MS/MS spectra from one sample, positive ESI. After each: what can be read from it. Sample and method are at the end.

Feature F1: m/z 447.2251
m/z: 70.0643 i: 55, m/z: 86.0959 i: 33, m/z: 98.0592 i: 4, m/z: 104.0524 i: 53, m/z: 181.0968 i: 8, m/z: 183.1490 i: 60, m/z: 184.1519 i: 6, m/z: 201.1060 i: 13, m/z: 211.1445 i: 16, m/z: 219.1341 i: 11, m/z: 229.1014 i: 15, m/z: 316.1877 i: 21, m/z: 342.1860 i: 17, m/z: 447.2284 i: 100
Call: Small ions: 86.0959 C5H12N+, 70.0643 C4H8N+. Formula: undetermined. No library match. Retention time: 2.3 min.

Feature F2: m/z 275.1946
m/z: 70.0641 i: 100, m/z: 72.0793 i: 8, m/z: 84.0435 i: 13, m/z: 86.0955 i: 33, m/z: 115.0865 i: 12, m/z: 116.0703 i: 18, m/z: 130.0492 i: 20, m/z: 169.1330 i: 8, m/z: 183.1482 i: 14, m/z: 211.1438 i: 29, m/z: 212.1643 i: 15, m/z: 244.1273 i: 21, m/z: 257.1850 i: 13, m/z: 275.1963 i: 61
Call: Ion C13H27N2O4+, likely [M+H]+ of C13H26N2O4; structure open. Class: Carboxylic acids and derivatives. (p = 0.87). Retention time: 3.6 min.
Peak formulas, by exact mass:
  m/z 70.0641 C4H8N+
  m/z 84.0435 C4H6NO+
  m/z 86.0955 C5H12N+
  m/z 115.0865 C5H11N2O+
  m/z 116.0703 C5H10NO2+
  m/z 130.0492 C5H8NO3+
  m/z 169.1330 C9H17N2O+
  m/z 212.1643 C12H22NO2+
  m/z 257.1850 C13H25N2O3+
  m/z 275.1963 C13H27N2O4+ precursor
Structure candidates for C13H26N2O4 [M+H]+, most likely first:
  CCCCCC(O)CC(=O)NC(CCCN)C(=O)O (in silico) 0.11
  none of these 0.89

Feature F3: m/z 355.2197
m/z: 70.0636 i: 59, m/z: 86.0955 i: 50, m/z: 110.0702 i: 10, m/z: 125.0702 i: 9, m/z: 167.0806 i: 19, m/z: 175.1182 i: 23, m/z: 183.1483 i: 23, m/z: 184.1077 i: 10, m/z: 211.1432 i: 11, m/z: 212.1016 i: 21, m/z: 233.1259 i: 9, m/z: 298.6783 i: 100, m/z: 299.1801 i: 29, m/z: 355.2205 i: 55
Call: Small ions: 125.0702 C6H9N2O+, 110.0702 C5H8N3+, 86.0955 C5H12N+. Formula: undetermined. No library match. Retention time: 3.8 min.

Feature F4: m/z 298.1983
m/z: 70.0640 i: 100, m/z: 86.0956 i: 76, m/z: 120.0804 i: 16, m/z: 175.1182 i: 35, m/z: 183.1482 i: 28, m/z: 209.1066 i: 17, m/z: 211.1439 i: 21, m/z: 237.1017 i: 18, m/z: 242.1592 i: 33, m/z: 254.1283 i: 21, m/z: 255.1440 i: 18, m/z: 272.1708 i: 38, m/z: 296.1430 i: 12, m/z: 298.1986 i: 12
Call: Small ions: 86.0956 C5H12N+. Formula: undetermined. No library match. Retention time: 3.8 min.

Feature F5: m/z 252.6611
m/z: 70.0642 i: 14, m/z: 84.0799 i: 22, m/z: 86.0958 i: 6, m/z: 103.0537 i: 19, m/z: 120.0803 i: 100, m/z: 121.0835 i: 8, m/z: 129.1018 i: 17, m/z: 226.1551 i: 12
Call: Formula: undetermined. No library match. Retention time: 4.5 min.

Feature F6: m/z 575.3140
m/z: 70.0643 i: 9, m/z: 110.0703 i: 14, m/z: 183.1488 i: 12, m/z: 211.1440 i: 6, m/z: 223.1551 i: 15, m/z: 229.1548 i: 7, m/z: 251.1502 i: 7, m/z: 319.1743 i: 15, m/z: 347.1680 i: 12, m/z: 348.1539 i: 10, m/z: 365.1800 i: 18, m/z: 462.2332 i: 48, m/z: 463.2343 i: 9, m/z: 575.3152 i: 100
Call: Ion C26H44N6NaO7+, likely [M+Na]+ of C26H44N6O7; structure open. (p = 0.77). Retention time: 4.6 min.
Peak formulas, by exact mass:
  m/z 70.0643 C4H8N+
  m/z 110.0703 C5H8N3+
  m/z 223.1551 C11H19N4O+
  m/z 251.1502 C15H20N2Na+
  m/z 347.1680 C15H24N4NaO4+
  m/z 348.1539 C17H22N3O5+
  m/z 365.1800 C17H25N4O5+
  m/z 575.3152 C26H44N6NaO7+ precursor

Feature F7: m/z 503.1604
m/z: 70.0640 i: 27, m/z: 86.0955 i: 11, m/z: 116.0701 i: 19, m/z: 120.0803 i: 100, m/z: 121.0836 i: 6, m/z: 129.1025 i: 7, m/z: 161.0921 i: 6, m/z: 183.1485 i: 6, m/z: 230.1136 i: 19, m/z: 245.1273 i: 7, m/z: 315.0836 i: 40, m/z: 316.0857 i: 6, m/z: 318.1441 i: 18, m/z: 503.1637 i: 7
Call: Small ions: 116.0701 C5H10NO2+, 86.0955 C5H12N+. Ranked ion formulas (unconfirmed): C22H28N2NaO10+ (81% of fragment height). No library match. Retention time: 4.6 min.

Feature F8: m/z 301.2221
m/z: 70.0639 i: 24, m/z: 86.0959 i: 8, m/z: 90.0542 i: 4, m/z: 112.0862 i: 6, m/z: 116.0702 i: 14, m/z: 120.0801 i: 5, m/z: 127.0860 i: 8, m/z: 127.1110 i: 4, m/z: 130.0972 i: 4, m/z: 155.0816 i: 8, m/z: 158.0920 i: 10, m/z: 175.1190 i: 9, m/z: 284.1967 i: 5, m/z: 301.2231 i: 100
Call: Tentatively 5-(diaminomethylideneamino)-2-(octanoylamino)pentanoic acid, CCCCCCCC(=O)NC(CCCNC(=N)N)C(=O)O or a related isomer (C14H28N4O3, [M+H]+). This structure is predicted, not taken from a compound database. Class: Carboxylic acids and derivatives. (p = 0.59). Retention time: 5.3 min.
Peak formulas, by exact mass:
  m/z 70.0639 C4H8N+
  m/z 86.0959 C5H12N+
  m/z 90.0542 C3H8NO2+
  m/z 112.0862 C5H10N3+
  m/z 116.0702 C5H10NO2+
  m/z 127.0860 C6H11N2O+
  m/z 127.1110 C8H15O+
  m/z 130.0972 C5H12N3O+
  m/z 155.0816 C7H11N2O2+
  m/z 158.0920 C6H12N3O2+
  m/z 175.1190 C6H15N4O2+
  m/z 284.1967 C14H26N3O3+
  m/z 301.2231 C14H29N4O3+ precursor
Structure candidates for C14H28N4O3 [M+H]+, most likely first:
  5-(diaminomethylideneamino)-2-(octanoylamino)pentanoic acid, CCCCCCCC(=O)NC(CCCNC(=N)N)C(=O)O (in silico) 0.59
  none of these 0.41

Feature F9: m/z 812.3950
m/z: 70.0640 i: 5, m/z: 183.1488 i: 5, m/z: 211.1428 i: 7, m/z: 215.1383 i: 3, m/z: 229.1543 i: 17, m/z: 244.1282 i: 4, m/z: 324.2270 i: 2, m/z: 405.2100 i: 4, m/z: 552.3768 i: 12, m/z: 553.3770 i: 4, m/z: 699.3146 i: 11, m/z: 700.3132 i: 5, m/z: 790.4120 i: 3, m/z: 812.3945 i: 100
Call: Best ion formula, uncertain: C41H55N7NaO9+. This ion alone may not settle the call. (p = 0.62). Retention time: 6.2 min.
Peak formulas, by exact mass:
  m/z 70.0640 C4H8N+
  m/z 215.1383 C10H19N2O3+
  m/z 700.3132 C35H45N6NaO8+•
  m/z 812.3945 C41H55N7NaO9+ precursor

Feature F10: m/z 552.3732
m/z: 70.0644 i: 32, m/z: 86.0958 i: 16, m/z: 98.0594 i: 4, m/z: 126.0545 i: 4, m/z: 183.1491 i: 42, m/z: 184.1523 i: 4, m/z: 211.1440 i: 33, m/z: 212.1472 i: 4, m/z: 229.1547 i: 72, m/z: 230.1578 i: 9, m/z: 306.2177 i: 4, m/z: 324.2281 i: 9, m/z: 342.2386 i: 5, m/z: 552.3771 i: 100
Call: Small ions: 126.0545 C6H8NO2+, 98.0594 C5H8NO+, 86.0958 C5H12N+, 70.0644 C4H8N+. Formula: undetermined. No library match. Retention time: 6.2 min.

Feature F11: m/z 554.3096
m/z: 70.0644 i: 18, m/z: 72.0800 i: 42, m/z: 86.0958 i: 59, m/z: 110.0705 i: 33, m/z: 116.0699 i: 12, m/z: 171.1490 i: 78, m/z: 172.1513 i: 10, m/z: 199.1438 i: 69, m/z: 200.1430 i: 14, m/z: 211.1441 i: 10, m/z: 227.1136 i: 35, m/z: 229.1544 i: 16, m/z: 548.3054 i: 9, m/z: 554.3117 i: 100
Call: Small ions: 171.1490 C9H19N2O+, 116.0699 C5H10NO2+, 110.0705 C5H8N3+, 86.0958 C5H12N+, 72.0800 C4H10N+, 70.0644 C4H8N+. Formula: undetermined. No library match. Retention time: 6.8 min.

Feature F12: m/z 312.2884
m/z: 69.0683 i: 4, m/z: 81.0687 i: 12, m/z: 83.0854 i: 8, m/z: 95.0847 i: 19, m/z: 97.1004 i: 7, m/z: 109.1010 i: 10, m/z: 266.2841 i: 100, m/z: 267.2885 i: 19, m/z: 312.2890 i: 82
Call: Ion formula C19H38NO2+; adduct and structure open. Retention time: 11.8 min.

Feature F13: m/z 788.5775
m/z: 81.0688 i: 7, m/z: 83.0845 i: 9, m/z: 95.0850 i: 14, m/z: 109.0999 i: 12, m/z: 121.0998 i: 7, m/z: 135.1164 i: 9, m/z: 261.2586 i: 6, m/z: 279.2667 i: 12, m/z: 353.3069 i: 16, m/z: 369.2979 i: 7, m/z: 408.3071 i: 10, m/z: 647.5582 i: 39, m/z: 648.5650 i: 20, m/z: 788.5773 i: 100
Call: Likely the lipid PE 38:2;O (C43H82NO9P, [M+H]+). (p = 0.76). Retention time: 15.9 min.
Peak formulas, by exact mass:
  m/z 81.0688 C6H9+
  m/z 83.0845 C6H11+
  m/z 95.0850 C7H11+
  m/z 109.0999 C8H13+
  m/z 121.0998 C9H13+
  m/z 135.1164 C10H15+
  m/z 279.2667 C19H35O+
  m/z 353.3069 C25H39N+•
  m/z 369.2979 C22H41O4+
  m/z 408.3071 C24H42NO4+
  m/z 647.5582 C41H75O5+
  m/z 648.5650 C37H79NO5P+
  m/z 788.5773 C43H83NO9P+ precursor

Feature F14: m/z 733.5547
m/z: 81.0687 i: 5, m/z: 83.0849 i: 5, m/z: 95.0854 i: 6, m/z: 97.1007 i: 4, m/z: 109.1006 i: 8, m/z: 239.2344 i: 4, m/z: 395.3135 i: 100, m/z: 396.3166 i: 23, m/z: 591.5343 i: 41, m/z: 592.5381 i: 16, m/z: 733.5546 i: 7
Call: Lipid PE 35:1 (C40H78NO8P, [M+H]+); chains and positions are not fixed. The selected precursor is its M+1 isotope peak. (p = 0.90). Retention time: 17.5 min.

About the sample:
Sample origin: Burkholderia
Mass spectrometer: impact
This injection: strain: Burkholderia multivorans ATCC 17616; time: 24 h; medium: LB; extract: solid-phase extraction
Dataset: Burkholderia trimethoprim LB
Accession: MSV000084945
